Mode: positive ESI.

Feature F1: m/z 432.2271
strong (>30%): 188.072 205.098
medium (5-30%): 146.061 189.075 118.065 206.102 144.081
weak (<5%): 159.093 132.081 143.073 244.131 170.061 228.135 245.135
[M+H]+ of C21H29N5O5; a weak lead is CC(C)CC(NC(=O)C(N)CC(N)=O)C(=O)NC(Cc1c[nH]c2ccccc12)C(=O)O or something close to it. Class: Polypeptides. It comes off at 52 s.
Fragment ions: 118.065: C8H8N+; 144.081: C10H10N+; 146.061: C9H8NO+; 159.093: C10H11N2+; 188.072: C11H10NO2+; 205.098: C11H13N2O2+
Structure candidates for C21H29N5O5 [M+H]+, most likely first: CC(C)CC(NC(=O)C(N)CC(N)=O)C(=O)NC(Cc1c[nH]c2ccccc12)C(=O)O 0.23; CCC(C)C(NC(=O)C(N)CC(N)=O)C(=O)NC(Cc1c[nH]c2ccccc12)C(=O)O 0.07; something else 0.70

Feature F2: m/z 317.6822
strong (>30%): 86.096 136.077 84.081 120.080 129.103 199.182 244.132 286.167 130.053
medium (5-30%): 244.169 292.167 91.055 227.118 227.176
Low-mass fragments fit 86.096 C5H12N+, 84.081 C5H10N+. Often a marker: 86.096 (leucine or isoleucine immonium), 84.081 (lysine or pipecolate immonium); isomers are possible. Formula: undetermined. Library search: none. It comes off at 73 s.

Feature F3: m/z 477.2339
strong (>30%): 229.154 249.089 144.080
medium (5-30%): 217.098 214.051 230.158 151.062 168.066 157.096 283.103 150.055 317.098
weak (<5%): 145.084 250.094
Likely formula C20H36N4O7S ([M+H]+, ion C20H37N4O7S+). Class: Polypeptides. This scan alone may not settle the call. It comes off at 90 s.
Fragment ions: 144.080: C10H10N+; 150.055: C8H8NO2+; 151.062: C6H7N4O+; 157.096: C7H13N2O2+; 168.066: C8H10NO3+; 229.154: C11H21N2O3+; 283.103: C11H15N4O5+
Structure candidates for C20H36N4O7S [M+H]+, most likely first: CCC(C)C(NC(=O)C1CCCN1C(=O)C(CCS(C)=O)NC(=O)C(N)C(C)O)C(=O)O (in silico) 0.07; CC(C)CC(NC(=O)C1CCCN1C(=O)C(CCS(C)=O)NC(=O)C(N)C(C)O)C(=O)O (in silico) 0.03; something else 0.90

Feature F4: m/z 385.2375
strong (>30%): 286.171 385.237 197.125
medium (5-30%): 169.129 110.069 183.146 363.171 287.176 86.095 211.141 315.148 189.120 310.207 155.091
Losses from the precursor: C2H5NO2 to 310.207. Low-mass fragments fit 86.095 C5H12N+. Often a marker: 86.095 (leucine or isoleucine immonium); isomers are possible. Formula: undetermined. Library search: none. It comes off at 119 s.

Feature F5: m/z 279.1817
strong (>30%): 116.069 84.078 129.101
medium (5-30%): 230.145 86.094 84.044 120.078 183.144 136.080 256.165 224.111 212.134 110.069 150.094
Low-mass fragments fit 116.069 C5H10NO2+. Formula: undetermined. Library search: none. It comes off at 119 s.

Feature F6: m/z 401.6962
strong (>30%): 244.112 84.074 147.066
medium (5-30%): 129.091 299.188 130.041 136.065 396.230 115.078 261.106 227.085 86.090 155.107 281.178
Low-mass fragments fit 155.107 C9H15O2+. Formula: undetermined. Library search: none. It comes off at 124 s.

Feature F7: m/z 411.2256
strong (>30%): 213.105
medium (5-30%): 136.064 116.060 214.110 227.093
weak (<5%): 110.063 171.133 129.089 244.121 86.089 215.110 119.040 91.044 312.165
Ion formula probably C19H31N4O6+. Another ion of the same compound would help confirm this. Some main peaks are unassigned, so the spectrum may be mixed. It comes off at 125 s.

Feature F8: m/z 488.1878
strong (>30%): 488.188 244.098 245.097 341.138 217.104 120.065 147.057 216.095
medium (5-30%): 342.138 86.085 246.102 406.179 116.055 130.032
Low-mass fragments fit 120.065 C4H10NO3+. Formula candidates: C20H30N3O11+ (score 0.09, explains 90%). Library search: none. It comes off at 128 s.

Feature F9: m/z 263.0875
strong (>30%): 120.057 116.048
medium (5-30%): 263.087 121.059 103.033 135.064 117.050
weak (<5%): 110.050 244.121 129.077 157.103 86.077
Formula candidates: C9H15N2O7+ (score 0.22, explains 57%). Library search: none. It comes off at 134 s.

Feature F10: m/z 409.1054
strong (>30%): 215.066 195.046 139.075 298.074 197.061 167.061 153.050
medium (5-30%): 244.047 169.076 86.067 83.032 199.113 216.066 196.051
Formula candidates: C18H21N2O7S+ (score 0.12, explains 88%). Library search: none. It comes off at 145 s.

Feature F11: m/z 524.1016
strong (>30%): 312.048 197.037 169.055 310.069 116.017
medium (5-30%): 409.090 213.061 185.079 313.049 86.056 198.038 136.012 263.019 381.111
Formula candidates: C26H22NO9S+ (score 0.15, explains 92%). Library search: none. It comes off at 155 s.

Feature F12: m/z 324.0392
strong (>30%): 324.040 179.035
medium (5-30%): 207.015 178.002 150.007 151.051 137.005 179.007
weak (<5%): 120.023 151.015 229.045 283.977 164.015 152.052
Formula: undetermined. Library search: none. It comes off at 181 s.

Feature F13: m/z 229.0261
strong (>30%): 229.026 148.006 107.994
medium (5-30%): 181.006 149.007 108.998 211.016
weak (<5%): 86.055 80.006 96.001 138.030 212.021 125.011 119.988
Formula candidates: C8H9N2O4S+ (score 0.46, explains 85%). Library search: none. It comes off at 183 s.

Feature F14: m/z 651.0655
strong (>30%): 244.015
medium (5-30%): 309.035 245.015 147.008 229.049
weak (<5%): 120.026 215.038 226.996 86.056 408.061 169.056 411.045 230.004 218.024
Formula: undetermined. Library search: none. It comes off at 184 s.

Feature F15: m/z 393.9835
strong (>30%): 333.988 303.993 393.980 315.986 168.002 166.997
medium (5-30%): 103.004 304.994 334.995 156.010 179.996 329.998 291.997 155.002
Formula candidates: C10H13NNaO10S2+ (score 0.11, explains 100%). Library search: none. It comes off at 192 s.

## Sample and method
Study organism: Escherichia coli
MS platform: maXis 4G
Preparation in this study: Culture supernatants from TSB overnight cultures at 37 C, solid-phase extraction (Oasis HLB, methanol elution); reverse-phase C18 UHPLC, positive-mode qTOF MS/MS (Bruker), 13 min gradient.
Run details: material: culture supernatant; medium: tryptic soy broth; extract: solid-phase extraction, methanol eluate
Title: AMG Bloom Attack
